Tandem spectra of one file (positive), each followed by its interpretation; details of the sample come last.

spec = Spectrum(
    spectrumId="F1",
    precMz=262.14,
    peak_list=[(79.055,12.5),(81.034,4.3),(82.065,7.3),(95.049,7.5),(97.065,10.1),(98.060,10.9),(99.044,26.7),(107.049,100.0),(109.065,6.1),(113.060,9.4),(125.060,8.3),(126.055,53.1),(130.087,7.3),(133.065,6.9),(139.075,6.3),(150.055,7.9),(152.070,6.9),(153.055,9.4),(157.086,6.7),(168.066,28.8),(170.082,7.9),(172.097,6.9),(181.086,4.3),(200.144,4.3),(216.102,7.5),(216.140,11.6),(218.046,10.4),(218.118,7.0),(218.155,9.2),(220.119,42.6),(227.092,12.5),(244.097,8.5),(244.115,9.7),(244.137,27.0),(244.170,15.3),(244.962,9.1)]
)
Low-mass fragments fit 172.097 C8H14NO3+, 170.082 C8H12NO3+, 168.066 C8H10NO3+, 157.086 C8H13O3+, 153.055 C8H9O3+, 130.087 C6H12NO2+, 126.055 C6H8NO2+, 125.060 C7H9O2+, 113.060 C6H9O2+, 109.065 C7H9O+, 107.049 C7H7O+, 99.044 C5H7O2+, 98.060 C5H8NO+, 97.065 C6H9O+, 95.049 C6H7O+, 82.065 C5H8N+, 79.055 C6H7+. It comes off at 2.6 min.

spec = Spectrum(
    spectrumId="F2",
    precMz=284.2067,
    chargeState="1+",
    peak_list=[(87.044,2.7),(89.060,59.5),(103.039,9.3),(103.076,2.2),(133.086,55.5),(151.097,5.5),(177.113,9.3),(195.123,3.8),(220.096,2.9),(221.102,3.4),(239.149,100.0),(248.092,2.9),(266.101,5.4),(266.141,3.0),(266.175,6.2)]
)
Low-mass fragments fit 151.097 C6H15O4+. It comes off at 2.4 min.

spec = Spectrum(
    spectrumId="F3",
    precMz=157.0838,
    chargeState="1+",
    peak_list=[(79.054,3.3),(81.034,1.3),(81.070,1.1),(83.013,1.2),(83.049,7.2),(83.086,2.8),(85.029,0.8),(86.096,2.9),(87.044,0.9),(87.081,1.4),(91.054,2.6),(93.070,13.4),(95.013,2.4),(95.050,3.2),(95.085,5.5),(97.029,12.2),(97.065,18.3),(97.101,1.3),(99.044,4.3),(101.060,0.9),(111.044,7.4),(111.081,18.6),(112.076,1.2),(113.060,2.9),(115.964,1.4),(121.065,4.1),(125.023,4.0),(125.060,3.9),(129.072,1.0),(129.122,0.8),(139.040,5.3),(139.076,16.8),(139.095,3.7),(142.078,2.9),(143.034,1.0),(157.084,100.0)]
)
Low-mass fragments fit 113.060 C6H9O2+, 112.076 C6H10NO+, 111.044 C6H7O2+, 99.044 C5H7O2+, 97.029 C5H5O2+, 87.081 C5H11O+, 83.049 C5H7O+, 83.013 C4H3O2+, 81.034 C5H5O+. It comes off at 2.6 min.

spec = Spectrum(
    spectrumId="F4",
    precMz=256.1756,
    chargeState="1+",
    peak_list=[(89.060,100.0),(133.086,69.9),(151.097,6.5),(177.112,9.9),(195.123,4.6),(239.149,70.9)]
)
Low-mass fragments fit 151.097 C6H15O4+. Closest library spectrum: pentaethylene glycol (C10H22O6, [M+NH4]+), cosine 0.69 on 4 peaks; too weak to name it. It comes off at 2.4 min.

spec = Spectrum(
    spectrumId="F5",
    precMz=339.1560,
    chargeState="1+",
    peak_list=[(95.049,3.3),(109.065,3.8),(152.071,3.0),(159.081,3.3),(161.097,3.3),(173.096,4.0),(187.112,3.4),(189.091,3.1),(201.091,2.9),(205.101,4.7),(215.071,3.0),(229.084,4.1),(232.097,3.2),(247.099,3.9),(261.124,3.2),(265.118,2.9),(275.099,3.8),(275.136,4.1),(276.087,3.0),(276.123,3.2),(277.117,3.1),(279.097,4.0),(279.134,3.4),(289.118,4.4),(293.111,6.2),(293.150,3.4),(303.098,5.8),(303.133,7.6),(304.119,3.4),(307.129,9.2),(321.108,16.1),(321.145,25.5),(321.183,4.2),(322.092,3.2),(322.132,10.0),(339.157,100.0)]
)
Low-mass fragments fit 152.071 C8H10NO2+, 109.065 C7H9O+, 95.049 C6H7O+. It comes off at 2.6 min.

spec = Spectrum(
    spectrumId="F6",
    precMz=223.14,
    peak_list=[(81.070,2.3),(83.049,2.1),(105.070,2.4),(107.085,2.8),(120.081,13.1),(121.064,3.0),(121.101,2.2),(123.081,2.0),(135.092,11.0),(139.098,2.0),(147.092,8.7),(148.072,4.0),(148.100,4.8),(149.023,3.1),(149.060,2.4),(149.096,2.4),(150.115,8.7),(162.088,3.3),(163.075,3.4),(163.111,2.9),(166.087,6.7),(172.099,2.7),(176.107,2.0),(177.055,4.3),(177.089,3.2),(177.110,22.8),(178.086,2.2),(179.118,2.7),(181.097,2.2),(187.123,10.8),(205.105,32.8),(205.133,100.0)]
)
No confident match or formula. It comes off at 2.5 min.

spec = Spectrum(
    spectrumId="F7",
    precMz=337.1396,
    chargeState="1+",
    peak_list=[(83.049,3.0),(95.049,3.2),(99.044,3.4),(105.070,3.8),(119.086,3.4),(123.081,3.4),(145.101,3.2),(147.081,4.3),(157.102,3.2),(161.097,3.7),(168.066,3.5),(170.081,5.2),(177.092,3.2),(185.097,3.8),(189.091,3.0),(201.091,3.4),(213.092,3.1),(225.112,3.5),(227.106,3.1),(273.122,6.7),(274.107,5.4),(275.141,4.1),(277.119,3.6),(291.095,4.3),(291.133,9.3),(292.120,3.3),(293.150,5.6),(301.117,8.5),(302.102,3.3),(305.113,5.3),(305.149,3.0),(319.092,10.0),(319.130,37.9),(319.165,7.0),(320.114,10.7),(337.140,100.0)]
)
Low-mass fragments fit 170.081 C8H12NO3+, 168.066 C8H10NO3+, 157.102 C12H13+, 145.101 C11H13+, 123.081 C8H11O+, 119.086 C9H11+, 105.070 C8H9+, 99.044 C5H7O2+, 95.049 C6H7O+, 83.049 C5H7O+. It comes off at 2.5 min.

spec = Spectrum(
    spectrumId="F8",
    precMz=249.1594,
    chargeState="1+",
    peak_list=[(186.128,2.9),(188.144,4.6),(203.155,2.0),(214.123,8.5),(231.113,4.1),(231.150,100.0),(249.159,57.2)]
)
Unassigned. It comes off at 2.5 min.

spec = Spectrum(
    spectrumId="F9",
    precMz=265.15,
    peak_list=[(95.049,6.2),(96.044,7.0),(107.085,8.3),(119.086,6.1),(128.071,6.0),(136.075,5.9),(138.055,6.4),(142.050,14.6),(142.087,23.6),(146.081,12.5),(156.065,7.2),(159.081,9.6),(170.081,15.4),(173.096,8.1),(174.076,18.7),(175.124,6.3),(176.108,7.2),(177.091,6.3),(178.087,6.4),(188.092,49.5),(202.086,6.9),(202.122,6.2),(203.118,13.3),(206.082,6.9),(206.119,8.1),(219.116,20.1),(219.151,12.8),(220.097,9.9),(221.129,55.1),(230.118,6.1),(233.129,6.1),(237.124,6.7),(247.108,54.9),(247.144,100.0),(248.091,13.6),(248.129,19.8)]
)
Low-mass fragments fit 174.076 C7H12NO4+, 146.081 C6H12NO3+, 128.071 C6H10NO2+. It comes off at 2.6 min.

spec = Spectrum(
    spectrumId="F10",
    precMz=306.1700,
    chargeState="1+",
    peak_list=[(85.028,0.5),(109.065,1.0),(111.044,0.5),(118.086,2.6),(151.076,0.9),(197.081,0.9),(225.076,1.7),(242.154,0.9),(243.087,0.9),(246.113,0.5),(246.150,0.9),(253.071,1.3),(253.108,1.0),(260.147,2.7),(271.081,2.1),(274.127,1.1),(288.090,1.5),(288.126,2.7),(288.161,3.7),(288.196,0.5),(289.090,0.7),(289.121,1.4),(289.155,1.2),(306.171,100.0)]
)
Low-mass fragments fit 151.076 C9H11O2+, 118.086 C5H12NO2+, 111.044 C6H7O2+, 109.065 C7H9O+, 85.028 C4H5O2+. It comes off at 2.5 min.

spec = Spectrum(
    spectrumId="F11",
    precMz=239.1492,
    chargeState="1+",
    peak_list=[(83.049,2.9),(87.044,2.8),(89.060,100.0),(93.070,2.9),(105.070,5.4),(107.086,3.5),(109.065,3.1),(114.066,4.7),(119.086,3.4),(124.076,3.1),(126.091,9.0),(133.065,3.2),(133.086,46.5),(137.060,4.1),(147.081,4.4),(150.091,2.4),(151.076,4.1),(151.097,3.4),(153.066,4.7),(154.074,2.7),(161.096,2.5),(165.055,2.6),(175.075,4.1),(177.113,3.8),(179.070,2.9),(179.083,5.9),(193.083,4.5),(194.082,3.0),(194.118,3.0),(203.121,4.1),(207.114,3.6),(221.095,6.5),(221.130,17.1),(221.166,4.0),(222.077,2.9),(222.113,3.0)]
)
Low-mass fragments fit 133.086 C6H13O3+, 126.091 C7H12NO+, 89.060 C4H9O2+. Commonly read as 133.086 (polyethylene glycol unit), 89.060 (polyethylene glycol unit), though other structures fit. It comes off at 2.5 min.

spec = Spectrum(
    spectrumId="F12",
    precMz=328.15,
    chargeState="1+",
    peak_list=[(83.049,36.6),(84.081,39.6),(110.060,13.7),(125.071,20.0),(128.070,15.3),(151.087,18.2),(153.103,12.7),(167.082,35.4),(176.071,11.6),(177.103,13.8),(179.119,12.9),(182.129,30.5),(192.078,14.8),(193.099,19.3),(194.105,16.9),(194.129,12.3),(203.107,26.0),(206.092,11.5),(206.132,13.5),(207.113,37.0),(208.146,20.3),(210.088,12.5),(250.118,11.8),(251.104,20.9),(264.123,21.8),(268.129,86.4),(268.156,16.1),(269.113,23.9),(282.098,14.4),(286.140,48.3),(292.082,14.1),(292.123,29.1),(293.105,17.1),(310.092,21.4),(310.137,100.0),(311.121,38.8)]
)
Low-mass fragments fit 167.082 C8H11N2O2+, 153.103 C8H13N2O+, 151.087 C8H11N2O+, 128.070 C6H10NO2+, 125.071 C6H9N2O+, 110.060 C6H8NO+, 84.081 C5H10N+, 83.049 C5H7O+. Commonly read as 84.081 (lysine or pipecolate immonium), though other structures fit. It comes off at 2.5 min.

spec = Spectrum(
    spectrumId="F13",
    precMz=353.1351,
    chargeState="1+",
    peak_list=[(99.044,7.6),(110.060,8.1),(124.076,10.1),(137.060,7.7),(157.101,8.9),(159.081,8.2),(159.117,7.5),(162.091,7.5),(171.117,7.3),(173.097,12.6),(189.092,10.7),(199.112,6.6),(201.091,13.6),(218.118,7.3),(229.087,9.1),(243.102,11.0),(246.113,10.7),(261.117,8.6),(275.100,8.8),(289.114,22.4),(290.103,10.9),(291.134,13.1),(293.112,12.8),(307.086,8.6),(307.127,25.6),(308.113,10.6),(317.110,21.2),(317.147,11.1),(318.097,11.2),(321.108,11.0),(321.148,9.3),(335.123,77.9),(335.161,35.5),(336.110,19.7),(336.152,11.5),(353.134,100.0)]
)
Low-mass fragments fit 159.117 C12H15+, 157.101 C12H13+, 137.060 C8H9O2+, 124.076 C7H10NO+, 110.060 C6H8NO+, 99.044 C5H7O2+. It comes off at 2.5 min.

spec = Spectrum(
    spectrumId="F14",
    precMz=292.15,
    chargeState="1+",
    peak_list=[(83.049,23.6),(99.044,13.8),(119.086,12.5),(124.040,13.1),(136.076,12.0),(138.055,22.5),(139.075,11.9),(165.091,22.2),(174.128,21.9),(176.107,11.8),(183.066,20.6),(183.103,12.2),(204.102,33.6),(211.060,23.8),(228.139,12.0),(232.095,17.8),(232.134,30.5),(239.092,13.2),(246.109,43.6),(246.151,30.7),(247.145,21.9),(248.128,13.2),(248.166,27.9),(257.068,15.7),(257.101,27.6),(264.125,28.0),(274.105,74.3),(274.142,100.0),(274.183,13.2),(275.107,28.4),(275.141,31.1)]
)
Low-mass fragments fit 174.128 C12H16N+, 119.086 C9H11+, 99.044 C5H7O2+, 83.049 C5H7O+. It comes off at 2.5 min.

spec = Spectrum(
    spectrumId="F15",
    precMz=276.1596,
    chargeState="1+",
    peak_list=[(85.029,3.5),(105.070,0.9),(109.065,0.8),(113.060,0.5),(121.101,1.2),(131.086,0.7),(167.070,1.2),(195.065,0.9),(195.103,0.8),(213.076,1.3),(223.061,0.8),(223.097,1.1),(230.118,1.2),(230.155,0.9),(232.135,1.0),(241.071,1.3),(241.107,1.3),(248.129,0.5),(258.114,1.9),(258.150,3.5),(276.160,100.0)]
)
Low-mass fragments fit 131.086 C10H11+, 121.101 C9H13+, 113.060 C6H9O2+, 109.065 C7H9O+, 105.070 C8H9+, 85.029 C4H5O2+. It comes off at 2.5 min.

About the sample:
Source given for the study: environmental samples
Mass spectrometer: Q Exactive
Sample: material: reef seawater dissolved organic matter (PPL extract); extract: solid-phase extraction (PPL); setting: coral reef, Moorea
Study: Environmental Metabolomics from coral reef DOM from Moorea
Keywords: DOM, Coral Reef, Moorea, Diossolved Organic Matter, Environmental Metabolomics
